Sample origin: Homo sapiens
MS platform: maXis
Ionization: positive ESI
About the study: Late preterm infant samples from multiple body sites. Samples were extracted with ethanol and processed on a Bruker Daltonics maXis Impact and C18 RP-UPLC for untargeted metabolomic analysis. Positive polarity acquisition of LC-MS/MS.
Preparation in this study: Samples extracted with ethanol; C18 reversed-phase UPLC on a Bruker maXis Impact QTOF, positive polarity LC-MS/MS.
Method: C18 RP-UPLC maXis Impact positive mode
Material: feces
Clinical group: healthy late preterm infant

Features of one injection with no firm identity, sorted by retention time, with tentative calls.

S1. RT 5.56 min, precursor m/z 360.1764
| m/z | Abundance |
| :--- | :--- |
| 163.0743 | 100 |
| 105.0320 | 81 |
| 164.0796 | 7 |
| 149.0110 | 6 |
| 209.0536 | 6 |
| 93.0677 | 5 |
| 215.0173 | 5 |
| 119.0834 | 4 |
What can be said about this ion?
Formula candidates: C13H27N3NaO7+ 0.08. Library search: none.

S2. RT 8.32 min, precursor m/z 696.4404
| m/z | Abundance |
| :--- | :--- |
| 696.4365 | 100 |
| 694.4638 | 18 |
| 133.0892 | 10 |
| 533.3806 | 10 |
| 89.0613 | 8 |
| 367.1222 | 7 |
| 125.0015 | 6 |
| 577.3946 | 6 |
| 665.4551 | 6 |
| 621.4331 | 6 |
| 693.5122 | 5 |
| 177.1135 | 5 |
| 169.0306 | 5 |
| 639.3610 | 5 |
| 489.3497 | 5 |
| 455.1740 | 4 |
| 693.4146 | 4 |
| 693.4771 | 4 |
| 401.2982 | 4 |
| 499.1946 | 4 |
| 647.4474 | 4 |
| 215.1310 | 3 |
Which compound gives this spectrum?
Small ions: 89.0613 C4H9O2+. No formula scored well. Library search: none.

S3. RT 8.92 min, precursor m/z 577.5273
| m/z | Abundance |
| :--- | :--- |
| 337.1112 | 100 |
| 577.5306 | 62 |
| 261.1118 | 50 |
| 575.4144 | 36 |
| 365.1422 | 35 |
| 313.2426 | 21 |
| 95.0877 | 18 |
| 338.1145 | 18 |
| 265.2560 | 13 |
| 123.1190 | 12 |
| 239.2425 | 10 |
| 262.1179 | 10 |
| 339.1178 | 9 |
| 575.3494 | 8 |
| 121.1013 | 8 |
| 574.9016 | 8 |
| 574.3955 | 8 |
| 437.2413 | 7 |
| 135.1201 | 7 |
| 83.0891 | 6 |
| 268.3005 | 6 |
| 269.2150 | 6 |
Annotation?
Small ions: 123.1190 C9H15+, 95.0877 C7H11+. No formula scored well. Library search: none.

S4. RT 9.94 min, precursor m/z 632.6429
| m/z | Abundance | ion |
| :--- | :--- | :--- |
| 266.2863 | 100 | C18H36N+ |
| 614.6297 | 25 | C42H80NO+ (loss of H2O) |
| 267.2901 | 18 |  |
| 284.2976 | 13 | C18H38NO+ |
| 615.6292 | 12 |  |
| 632.6381 | 9 | C42H82NO2+ (precursor) |
| 413.2247 | 6 |  |
| 313.2753 | 5 |  |
| 366.3764 | 4 | C24H48NO+ |
| 268.2965 | 3 |  |
| 339.2976 | 3 |  |
| 223.1011 | 3 |  |
| 349.3425 | 2 |  |
| 616.6314 | 2 |  |
| 81.0697 | 2 |  |
Annotation?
Tentative composition C42H82NO2+. This scan alone may not settle the call. Estimated probability 0.85.
Ranked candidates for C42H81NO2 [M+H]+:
- N-[(E,2S,3R)-3-hydroxyoctadec-4-en-2-yl]tetracos-15-enamide, CCCCCCCCC=CCCCCCCCCCCCCCC(=O)NC(C)C(O)C=CCCCCCCCCCCCCC, p=0.30
- other, p=0.70

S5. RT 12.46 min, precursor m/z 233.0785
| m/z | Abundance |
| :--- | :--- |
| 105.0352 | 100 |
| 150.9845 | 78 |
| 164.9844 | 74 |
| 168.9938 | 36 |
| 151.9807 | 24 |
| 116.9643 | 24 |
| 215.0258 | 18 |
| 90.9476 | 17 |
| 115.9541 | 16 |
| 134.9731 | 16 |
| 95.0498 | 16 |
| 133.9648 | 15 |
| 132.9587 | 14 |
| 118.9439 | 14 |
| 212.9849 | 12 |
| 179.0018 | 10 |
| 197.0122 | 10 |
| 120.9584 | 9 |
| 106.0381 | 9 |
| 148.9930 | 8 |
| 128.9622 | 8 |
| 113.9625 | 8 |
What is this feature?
The ion is C11H14NaO4+. This ion alone may not settle the call. Much of the strong signal is not assigned to this ion.
